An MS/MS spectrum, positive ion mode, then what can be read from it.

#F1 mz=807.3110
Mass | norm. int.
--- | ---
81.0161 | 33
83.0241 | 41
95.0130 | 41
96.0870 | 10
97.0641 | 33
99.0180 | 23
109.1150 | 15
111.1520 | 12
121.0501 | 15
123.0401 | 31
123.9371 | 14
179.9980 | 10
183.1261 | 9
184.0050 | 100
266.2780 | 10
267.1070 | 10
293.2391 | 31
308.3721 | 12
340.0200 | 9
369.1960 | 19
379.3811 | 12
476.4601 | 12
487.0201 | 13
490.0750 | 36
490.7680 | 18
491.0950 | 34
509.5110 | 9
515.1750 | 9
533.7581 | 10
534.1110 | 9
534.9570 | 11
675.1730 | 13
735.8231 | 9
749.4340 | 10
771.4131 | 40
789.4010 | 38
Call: No annotation. Eluted at 1055 s.

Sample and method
Source: Homo sapiens
Instrument: Orbitrap Eclipse
Preparation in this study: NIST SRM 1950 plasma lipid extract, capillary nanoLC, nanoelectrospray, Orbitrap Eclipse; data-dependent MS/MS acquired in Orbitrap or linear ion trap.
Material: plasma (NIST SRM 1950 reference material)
Method: MS/MS in quadrupole linear ion trap
Data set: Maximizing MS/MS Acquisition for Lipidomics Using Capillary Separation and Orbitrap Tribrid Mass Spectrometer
